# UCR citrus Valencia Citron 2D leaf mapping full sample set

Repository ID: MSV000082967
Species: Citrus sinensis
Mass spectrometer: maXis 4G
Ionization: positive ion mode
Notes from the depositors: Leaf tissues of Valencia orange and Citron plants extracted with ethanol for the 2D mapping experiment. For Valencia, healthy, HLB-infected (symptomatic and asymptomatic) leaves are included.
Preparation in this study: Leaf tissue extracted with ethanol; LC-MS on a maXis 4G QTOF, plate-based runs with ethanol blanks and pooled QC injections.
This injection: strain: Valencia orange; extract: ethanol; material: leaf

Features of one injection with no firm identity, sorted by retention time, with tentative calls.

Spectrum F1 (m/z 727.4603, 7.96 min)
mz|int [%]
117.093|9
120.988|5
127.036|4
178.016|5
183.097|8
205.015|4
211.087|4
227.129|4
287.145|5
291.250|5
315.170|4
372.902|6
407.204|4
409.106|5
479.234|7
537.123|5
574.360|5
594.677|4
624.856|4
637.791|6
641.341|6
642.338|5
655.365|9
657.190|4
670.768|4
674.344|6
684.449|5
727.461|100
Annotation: Ion formula probably C39H67O12+. A better scan would help confirm this.

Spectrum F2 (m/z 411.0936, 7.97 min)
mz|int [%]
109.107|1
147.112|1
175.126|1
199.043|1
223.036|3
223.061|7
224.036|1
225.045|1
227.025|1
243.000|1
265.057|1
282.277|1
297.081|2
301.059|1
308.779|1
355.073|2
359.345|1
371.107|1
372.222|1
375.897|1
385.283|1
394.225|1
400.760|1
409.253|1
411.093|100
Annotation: Ion formula probably C22H16N2NaO5+. A better scan would help confirm this.

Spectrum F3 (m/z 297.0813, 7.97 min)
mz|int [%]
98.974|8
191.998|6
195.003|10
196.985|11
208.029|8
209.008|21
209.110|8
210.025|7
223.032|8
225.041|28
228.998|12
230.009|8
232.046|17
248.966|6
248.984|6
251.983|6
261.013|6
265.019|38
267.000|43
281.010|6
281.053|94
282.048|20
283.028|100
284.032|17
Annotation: Reads as siloxane background ion. (p = 0.95)

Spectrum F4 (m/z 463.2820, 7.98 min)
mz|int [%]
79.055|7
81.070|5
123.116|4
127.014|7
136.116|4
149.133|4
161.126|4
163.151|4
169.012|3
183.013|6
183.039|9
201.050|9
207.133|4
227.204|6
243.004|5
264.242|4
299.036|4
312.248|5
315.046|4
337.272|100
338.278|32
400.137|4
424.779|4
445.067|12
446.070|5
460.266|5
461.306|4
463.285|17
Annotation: Tentatively CCCCCC=CCC=CCCCCCCCC(=O)OCC(O)COP(=O)(O)OCC or a related isomer (C23H43O7P, [M+H]+). (p = 0.69).
Structure candidates for C23H43O7P [M+H]+, most likely first: CCCCCC=CCC=CCCCCCCCC(=O)OCC(O)COP(=O)(O)OCC 0.69; none of these 0.31
Annotated peaks: 79.055: C6H7+; 81.070: C6H9+; 123.116: C9H15+; 201.050: C5H14O6P+; 337.272: C21H37O3+; 463.285: C23H44O7P+ precursor

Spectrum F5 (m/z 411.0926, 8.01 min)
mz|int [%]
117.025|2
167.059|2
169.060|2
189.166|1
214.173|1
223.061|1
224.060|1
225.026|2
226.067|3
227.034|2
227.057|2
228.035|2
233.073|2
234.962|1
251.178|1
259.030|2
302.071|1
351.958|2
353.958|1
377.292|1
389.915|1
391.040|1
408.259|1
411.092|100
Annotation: Ion formula probably C22H16N2NaO5+. A better scan would help confirm this.

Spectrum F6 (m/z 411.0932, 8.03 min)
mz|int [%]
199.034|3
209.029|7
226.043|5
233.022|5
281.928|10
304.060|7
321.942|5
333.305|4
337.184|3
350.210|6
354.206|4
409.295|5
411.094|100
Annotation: Ion formula probably C22H16N2NaO5+. A better scan would help confirm this.

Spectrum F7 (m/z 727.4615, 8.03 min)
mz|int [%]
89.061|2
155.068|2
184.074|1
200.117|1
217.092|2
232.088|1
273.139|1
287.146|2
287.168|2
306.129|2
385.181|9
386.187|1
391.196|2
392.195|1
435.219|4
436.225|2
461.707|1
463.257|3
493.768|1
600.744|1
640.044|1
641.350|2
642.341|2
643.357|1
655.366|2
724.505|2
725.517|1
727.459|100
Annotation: Ion formula probably C39H67O12+. A better scan would help confirm this.

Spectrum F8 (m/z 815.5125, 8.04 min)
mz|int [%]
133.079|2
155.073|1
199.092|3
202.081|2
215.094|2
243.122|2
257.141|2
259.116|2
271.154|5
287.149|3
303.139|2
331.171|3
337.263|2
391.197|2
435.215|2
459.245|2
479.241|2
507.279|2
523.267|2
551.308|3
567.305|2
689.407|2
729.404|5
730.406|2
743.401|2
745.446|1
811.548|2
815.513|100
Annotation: Ion formula probably C41H76NaO14+. (p = 0.55).
Annotated peaks: 243.122: C12H19O5+; 271.154: C14H23O5+; 287.149: C14H23O6+; 391.197: C18H31O9+; 459.245: C19H39O12+; 523.267: C22H44NaO12+; 551.308: C26H47O12+; 729.404: C35H62NaO14+; 815.513: C41H76NaO14+ precursor
